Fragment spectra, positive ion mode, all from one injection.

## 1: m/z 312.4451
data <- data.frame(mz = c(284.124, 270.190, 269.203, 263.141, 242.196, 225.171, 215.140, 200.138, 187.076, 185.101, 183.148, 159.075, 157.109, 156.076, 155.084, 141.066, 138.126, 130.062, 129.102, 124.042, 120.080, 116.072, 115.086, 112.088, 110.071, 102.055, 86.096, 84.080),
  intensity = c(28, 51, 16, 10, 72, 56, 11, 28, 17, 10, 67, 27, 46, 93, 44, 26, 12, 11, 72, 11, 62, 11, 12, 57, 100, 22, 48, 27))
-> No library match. No confident formula. By mass alone: 110.071 C5H8N3+, 102.055 C4H8NO2+, 86.096 C5H12N+. Often a marker: 110.071 (histidine immonium), 86.096 (leucine or isoleucine immonium); isomers are possible. Elutes at 213 s.

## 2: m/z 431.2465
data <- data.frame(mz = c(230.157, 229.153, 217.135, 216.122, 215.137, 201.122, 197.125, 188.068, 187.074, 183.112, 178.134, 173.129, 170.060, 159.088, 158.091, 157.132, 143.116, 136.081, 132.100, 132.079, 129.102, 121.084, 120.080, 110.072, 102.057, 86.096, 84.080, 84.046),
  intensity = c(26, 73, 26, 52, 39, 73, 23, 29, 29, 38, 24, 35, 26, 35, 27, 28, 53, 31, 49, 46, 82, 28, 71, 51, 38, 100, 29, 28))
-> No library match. No confident formula. By mass alone: 129.102 C6H13N2O+, 120.080 C8H10N+, 110.072 C5H8N3+, 86.096 C5H12N+. Often a marker: 120.080 (phenylalanine immonium), 110.072 (histidine immonium), 86.096 (leucine or isoleucine immonium); isomers are possible. Elutes at 214 s.

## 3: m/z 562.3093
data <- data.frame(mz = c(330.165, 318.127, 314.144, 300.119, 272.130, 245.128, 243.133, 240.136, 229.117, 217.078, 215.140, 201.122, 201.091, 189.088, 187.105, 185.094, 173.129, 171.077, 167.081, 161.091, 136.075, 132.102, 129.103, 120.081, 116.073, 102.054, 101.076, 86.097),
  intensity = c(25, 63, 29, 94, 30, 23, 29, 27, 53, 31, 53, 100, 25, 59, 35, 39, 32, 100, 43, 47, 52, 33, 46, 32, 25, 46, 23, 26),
  assignment = c("C14H24N3O6+", NA, NA, "C12H18N3O6+", "C19H16N2+•", "C14H17N2O2+", "C11H19N2O4+", NA, "C8H15N5O3+•", NA, "C10H19N2O3+", "C9H17N2O3+", "C13H13O2+", "C7H13N2O4+", NA, "C11H11N3+•", "C8H17N2O2+", "C7H11N2O3+", "C8H11N2O2+", "C6H13N2O3+", "C8H10NO+", "C6H14NO2+", "C6H13N2O+", "C8H10N+", NA, "C4H8NO2+", NA, "C5H12N+"))
-> Ion formula probably C24H44N5O10+. Confidence 0.72. Elutes at 214 s.

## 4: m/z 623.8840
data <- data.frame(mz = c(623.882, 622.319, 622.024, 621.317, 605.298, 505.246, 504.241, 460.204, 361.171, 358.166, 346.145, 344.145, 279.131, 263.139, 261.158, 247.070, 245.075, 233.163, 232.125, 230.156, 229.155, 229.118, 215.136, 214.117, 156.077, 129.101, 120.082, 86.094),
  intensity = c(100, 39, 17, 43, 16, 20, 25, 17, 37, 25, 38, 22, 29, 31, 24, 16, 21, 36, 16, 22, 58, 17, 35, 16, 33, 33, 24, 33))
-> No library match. No confident formula. By mass alone: 156.077 C6H10N3O2+. Elutes at 214 s.

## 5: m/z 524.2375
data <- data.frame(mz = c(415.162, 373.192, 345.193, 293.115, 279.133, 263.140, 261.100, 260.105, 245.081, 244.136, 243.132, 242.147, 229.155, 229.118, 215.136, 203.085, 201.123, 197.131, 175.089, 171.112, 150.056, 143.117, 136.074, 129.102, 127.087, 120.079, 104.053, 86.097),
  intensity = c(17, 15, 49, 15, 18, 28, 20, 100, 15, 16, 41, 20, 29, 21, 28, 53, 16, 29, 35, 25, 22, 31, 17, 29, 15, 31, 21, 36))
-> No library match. No confident formula. By mass alone: 171.112 C8H15N2O2+, 143.117 C7H15N2O+, 129.102 C6H13N2O+, 127.087 C6H11N2O+, 86.097 C5H12N+. Often a marker: 86.097 (leucine or isoleucine immonium); isomers are possible. Elutes at 214 s.

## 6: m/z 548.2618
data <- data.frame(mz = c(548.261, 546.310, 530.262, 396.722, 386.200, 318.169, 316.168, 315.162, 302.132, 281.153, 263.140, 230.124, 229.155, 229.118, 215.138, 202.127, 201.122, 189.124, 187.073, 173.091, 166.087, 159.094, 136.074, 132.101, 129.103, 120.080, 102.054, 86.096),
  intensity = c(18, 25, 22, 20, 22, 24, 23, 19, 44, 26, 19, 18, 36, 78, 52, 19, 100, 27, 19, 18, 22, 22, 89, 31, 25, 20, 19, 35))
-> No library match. No confident formula. By mass alone: 132.101 C6H14NO2+, 120.080 C8H10N+, 86.096 C5H12N+. Often a marker: 120.080 (phenylalanine immonium), 86.096 (leucine or isoleucine immonium); isomers are possible. Elutes at 215 s.

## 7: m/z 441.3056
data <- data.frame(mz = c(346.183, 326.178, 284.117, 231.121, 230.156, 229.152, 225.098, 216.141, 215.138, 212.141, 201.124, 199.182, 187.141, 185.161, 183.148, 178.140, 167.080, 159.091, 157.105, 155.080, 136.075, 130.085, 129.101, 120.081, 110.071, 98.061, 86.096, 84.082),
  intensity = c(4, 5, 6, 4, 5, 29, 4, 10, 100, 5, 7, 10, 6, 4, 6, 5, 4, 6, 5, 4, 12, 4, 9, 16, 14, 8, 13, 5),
  assignment = c(NA, NA, NA, NA, NA, NA, "C9H13N4O3+", NA, "C10H19N2O3+", NA, NA, NA, NA, NA, "C10H19N2O+", NA, NA, "C10H11N2+", NA, NA, "C8H10NO+", NA, "C6H13N2O+", "C8H10N+", "C5H8N3+", "C5H8NO+", "C5H12N+", NA))
-> Likely formula C22H40N4O5 ([M+H]+, ion C22H41N4O5+). A better scan would help confirm this. Confidence 0.91. Elutes at 216 s.

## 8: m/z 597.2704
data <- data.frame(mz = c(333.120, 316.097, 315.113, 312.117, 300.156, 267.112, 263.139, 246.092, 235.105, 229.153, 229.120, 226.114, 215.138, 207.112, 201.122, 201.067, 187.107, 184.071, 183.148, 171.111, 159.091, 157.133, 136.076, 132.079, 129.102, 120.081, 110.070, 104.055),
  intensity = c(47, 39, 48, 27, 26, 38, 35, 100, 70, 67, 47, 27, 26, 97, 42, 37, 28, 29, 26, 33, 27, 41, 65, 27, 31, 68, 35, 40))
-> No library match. No confident formula. By mass alone: 159.091 C10H11N2+, 157.133 C8H17N2O+, 136.076 C8H10NO+, 120.081 C8H10N+. Often a marker: 159.091 (tryptophan immonium), 136.076 (tyrosine immonium), 120.081 (phenylalanine immonium); isomers are possible. Elutes at 217 s.

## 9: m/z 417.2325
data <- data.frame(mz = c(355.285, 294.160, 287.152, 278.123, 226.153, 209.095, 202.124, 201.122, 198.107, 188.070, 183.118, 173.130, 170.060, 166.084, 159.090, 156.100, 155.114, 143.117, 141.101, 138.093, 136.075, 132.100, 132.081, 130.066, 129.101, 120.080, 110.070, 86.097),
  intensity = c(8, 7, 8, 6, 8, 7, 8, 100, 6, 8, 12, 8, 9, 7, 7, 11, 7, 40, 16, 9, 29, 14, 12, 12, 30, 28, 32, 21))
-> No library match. No confident formula. By mass alone: 132.081 C9H10N+, 120.080 C8H10N+. Often a marker: 120.080 (phenylalanine immonium); isomers are possible. Elutes at 217 s.

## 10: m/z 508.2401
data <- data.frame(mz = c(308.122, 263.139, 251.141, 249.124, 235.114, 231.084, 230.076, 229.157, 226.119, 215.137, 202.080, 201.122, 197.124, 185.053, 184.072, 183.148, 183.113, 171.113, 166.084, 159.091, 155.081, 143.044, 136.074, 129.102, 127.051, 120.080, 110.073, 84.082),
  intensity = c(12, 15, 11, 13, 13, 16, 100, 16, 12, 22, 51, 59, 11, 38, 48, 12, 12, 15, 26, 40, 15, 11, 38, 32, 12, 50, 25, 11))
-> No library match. No confident formula. By mass alone: 171.113 C8H15N2O2+, 159.091 C10H11N2+, 129.102 C6H13N2O+. Often a marker: 159.091 (tryptophan immonium); isomers are possible. Elutes at 218 s.

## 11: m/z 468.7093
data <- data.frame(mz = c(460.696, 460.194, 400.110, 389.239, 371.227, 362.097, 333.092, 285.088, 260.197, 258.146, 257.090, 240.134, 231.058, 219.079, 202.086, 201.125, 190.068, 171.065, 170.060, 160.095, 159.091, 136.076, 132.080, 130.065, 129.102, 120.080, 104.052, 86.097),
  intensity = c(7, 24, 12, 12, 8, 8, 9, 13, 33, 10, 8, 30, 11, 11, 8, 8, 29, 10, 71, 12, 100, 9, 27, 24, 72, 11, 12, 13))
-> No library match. No confident formula. By mass alone: 159.091 C10H11N2+, 136.076 C8H10NO+, 132.080 C9H10N+, 130.065 C9H8N+, 129.102 C6H13N2O+. Often a marker: 159.091 (tryptophan immonium), 130.065 (indole methylene); isomers are possible. Elutes at 219 s.

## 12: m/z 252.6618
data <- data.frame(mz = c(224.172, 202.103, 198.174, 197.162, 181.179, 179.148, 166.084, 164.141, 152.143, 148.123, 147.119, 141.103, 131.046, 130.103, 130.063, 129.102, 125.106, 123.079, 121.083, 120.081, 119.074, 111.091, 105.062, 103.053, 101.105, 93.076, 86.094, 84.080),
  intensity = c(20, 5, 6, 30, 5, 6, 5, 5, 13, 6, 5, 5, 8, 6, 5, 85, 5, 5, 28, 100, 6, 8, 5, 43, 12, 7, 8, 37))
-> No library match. No confident formula. Elutes at 219 s.

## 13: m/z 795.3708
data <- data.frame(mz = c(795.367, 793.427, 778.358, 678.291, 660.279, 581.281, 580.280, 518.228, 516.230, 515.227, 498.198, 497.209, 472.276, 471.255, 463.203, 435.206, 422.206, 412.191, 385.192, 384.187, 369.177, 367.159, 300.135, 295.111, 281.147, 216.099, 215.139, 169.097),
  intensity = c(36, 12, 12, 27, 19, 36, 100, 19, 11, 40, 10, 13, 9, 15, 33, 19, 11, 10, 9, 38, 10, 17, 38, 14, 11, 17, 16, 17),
  assignment = c("C35H55N8O11S+ (precursor)", NA, NA, "C30H44N7O9S+", "C30H42N7O8S+", NA, NA, NA, NA, NA, NA, NA, NA, NA, NA, NA, NA, NA, NA, NA, NA, NA, NA, NA, "C10H17N8O2+", "C9H10N7+", "C10H19N2O3+", NA))
-> Ion formula probably C35H55N8O11S+. Confidence 0.51. Elutes at 219 s.

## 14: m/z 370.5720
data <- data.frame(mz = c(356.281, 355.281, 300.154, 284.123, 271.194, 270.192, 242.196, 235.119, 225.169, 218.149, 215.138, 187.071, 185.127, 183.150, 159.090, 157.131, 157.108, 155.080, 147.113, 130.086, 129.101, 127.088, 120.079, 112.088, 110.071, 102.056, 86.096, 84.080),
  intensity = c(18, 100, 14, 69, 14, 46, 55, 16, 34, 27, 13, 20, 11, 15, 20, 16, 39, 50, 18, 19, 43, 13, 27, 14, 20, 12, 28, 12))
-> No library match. No confident formula. By mass alone: 157.108 C6H13N4O+, 130.086 C6H12NO2+, 110.071 C5H8N3+, 86.096 C5H12N+, 84.080 C5H10N+. Often a marker: 110.071 (histidine immonium), 86.096 (leucine or isoleucine immonium); isomers are possible. Elutes at 220 s.

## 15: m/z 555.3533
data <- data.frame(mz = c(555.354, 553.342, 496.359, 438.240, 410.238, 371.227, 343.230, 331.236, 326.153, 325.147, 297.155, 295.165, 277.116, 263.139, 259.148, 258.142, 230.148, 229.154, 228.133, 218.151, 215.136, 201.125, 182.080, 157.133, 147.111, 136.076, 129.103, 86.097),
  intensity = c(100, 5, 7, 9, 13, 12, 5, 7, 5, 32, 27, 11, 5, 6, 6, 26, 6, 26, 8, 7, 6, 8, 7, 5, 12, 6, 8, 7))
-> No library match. No confident formula. By mass alone: 157.133 C8H17N2O+, 136.076 C8H10NO+, 86.097 C5H12N+. Often a marker: 136.076 (tyrosine immonium), 86.097 (leucine or isoleucine immonium); isomers are possible. Elutes at 220 s.

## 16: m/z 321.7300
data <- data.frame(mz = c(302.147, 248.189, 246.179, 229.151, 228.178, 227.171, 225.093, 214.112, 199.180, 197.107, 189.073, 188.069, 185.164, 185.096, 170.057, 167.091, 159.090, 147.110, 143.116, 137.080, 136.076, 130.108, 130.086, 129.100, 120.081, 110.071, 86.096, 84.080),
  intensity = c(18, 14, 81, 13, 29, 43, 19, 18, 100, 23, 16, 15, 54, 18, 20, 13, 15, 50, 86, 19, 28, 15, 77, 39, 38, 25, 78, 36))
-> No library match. No confident formula. By mass alone: 120.081 C8H10N+, 110.071 C5H8N3+, 86.096 C5H12N+, 84.080 C5H10N+. Often a marker: 120.081 (phenylalanine immonium), 110.071 (histidine immonium), 86.096 (leucine or isoleucine immonium); isomers are possible. Elutes at 220 s.

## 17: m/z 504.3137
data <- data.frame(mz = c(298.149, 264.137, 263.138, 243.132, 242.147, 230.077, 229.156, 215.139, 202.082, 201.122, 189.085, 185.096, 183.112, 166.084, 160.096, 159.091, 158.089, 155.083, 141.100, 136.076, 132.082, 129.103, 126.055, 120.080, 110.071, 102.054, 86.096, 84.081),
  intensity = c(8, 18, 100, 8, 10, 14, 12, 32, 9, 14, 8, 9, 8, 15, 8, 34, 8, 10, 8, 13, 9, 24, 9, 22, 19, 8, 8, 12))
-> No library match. No confident formula. By mass alone: 159.091 C10H11N2+, 136.076 C8H10NO+, 129.103 C6H13N2O+, 126.055 C6H8NO2+, 120.080 C8H10N+, 86.096 C5H12N+, 84.081 C5H10N+. Often a marker: 159.091 (tryptophan immonium), 120.080 (phenylalanine immonium); isomers are possible. Elutes at 220 s.

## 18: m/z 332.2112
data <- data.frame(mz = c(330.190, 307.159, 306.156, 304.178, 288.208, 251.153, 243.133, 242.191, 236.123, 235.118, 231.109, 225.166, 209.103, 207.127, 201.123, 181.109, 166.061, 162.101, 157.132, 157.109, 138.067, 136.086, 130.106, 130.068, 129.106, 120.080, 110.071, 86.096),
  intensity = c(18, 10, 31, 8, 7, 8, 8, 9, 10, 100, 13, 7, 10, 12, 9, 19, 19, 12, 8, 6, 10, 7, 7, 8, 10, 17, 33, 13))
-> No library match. No confident formula. By mass alone: 110.071 C5H8N3+, 86.096 C5H12N+. Often a marker: 110.071 (histidine immonium); isomers are possible. Elutes at 220 s.

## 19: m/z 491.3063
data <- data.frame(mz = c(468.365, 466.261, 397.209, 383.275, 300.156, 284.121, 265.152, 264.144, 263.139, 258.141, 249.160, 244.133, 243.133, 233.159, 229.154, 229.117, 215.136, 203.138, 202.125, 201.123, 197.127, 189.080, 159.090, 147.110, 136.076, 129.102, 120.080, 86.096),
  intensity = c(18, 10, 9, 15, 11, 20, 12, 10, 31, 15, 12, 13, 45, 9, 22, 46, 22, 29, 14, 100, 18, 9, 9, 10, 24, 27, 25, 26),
  assignment = c(NA, NA, NA, "C17H39N2O7+", "C15H24O6+•", NA, NA, NA, "C14H19N2O3+", NA, "C14H21N2O2+", "C15H18NO2+", "C11H19N2O4+", NA, "C11H21N2O3+", NA, NA, "C9H19N2O3+", NA, "C9H17N2O3+", NA, NA, NA, NA, "C8H10NO+", "C6H13N2O+", "C8H10N+", "C5H12N+"))
-> Ion formula probably C22H43N4O8+. Another ion of the same compound would help confirm this. Confidence 0.60. Elutes at 221 s.

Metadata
Organism or sample type: Homo sapiens
MS platform: maXis
Method: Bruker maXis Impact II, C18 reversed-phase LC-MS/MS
Extract: ethyl acetate and methanol
Clinical group: cystic fibrosis
Material: sputum
Study: Longitudinal CF Sputum Samples
MassIVE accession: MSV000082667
